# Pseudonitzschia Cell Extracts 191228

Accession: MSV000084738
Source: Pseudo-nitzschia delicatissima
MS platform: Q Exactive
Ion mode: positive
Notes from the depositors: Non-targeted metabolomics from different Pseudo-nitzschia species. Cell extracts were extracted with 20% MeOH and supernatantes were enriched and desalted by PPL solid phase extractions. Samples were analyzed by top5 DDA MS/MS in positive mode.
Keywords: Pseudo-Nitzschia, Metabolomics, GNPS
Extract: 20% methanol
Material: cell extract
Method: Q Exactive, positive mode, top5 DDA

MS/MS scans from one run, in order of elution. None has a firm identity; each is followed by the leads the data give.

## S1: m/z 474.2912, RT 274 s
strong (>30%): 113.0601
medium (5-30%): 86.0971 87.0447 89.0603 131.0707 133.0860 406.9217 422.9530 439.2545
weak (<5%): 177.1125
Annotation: C20H44NO11+; most likely C20H40O11 as [M+NH4]+. No structure assigned.
Peak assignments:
  87.0447: C4H7O2+
  89.0603: C4H9O2+
  113.0601: C6H9O2+
  131.0707: C6H11O3+
  133.0860: C6H13O3+
  177.1125: C8H17O4+
  439.2545: C20H39O10+ (H2O + NH3 lost)

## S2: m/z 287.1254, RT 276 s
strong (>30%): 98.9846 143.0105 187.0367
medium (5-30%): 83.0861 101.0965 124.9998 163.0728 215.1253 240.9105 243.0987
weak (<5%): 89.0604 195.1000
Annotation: C10H24O7P+; most likely C10H23O7P as [M+H]+. No structure assigned. Class: Organic phosphoric acids and derivatives.
Peak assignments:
  83.0861: C6H11+
  89.0604: C4H9O2+
  98.9846: H4O4P+
  101.0965: C6H13O+
  124.9998: C2H6O4P+
  143.0105: C2H8O5P+
  187.0367: C4H12O6P+
Structure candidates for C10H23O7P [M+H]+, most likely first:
  O=P(OCCO)(OCCO)OCCCCCCO (in silico) 0.06
  CCCCOCCOP(=O)(OCCO)OCCO (in silico) 0.05
  other 0.89

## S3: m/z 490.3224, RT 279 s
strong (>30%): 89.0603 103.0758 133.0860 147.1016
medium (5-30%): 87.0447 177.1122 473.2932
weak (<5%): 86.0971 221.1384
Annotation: Likely COCCOCCOCCOCCOCCOCCOCCOCCOCCOCCO (C21H44O11, [M+NH4]+). Class: Organooxygen compounds.
Peak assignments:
  87.0447: C4H7O2+
  89.0603: C4H9O2+
  103.0758: C5H11O2+ (piece *CCOCCOC)
  133.0860: C6H13O3+
  147.1016: C7H15O3+ (piece *CCOCCOCCOC)
  177.1122: C8H17O4+
  221.1384: C10H21O5+
Structure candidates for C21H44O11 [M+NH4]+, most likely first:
  COCCOCCOCCOCCOCCOCCOCCOCCOCCOCCO 0.75
  other 0.25

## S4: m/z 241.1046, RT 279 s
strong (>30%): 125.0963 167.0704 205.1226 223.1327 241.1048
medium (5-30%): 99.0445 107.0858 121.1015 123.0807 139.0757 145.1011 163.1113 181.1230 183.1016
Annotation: Fragments with one fitting formula: 125.0963 C8H13O+, 99.0445 C5H7O2+.

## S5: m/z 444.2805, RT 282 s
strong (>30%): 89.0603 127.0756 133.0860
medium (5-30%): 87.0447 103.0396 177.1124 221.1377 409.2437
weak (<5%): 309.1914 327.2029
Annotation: C19H42NO10+; most likely C19H38O10 as [M+NH4]+. No structure assigned.
Peak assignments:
  87.0447: C4H7O2+
  89.0603: C4H9O2+
  103.0396: C4H7O3+
  127.0756: C7H11O2+
  133.0860: C6H13O3+
  177.1124: C8H17O4+
  309.1914: C14H29O7+
  327.2029: C14H31O8+
  409.2437: C19H37O9+ (H2O + NH3 lost)

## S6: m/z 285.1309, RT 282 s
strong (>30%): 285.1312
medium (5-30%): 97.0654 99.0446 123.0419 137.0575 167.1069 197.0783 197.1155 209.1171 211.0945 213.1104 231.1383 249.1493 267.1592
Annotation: Best ion formula, uncertain: C12H22NaO6+.
Peak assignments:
  97.0654: C6H9O+
  99.0446: C5H7O2+
  123.0419: C5H8NaO2+
  137.0575: C6H10NaO2+
  167.1069: C10H15O2+
  197.0783: C8H14NaO4+ (C4H8O2 lost)
  197.1155: C9H18NaO3+ (C3H4O3 lost)
  209.1171: C12H17O3+ (H5NaO3 lost)
  211.0945: C9H16NaO4+ (C3H6O2 lost)
  213.1104: C9H18NaO4+ (C3H4O2 lost)
  285.1312: C12H22NaO6+ precursor

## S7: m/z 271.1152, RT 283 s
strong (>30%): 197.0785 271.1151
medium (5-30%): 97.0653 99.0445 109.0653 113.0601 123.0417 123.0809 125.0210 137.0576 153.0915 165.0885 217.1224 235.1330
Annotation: Best ion formula, uncertain: C11H20NaO6+. The call may need more than this one scan.
Peak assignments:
  97.0653: C6H9O+
  99.0445: C5H7O2+
  109.0653: C7H9O+
  113.0601: C6H9O2+
  123.0417: C5H8NaO2+
  123.0809: C8H11O+
  125.0210: C4H6NaO3+
  137.0576: C6H10NaO2+
  153.0915: C9H13O2+
  165.0885: C8H14NaO2+
  197.0785: C8H14NaO4+ (C3H6O2 lost)
  271.1151: C11H20NaO6+ precursor

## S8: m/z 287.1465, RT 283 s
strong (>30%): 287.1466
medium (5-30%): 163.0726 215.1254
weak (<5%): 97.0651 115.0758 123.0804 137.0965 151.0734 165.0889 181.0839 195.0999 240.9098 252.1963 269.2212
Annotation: Best ion formula, uncertain: C12H24NaO6+. The call may need more than this one scan.
Peak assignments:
  97.0651: C6H9O+
  115.0758: C6H11O2+
  123.0804: C8H11O+
  137.0965: C9H13O+
  151.0734: C7H12NaO2+
  165.0889: C8H14NaO2+
  181.0839: C8H14NaO3+
  195.0999: C9H16NaO3+ (C3H8O3 lost)
  215.1254: C9H20NaO4+ (C3H4O2 lost)
  287.1466: C12H24NaO6+ precursor
Structure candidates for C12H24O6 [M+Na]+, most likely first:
  3-[2-[2-(2-propoxyethoxy)ethoxy]ethoxy]propanoic acid, CCCOCCOCCOCCOCCC(=O)O 0.13
  other 0.87
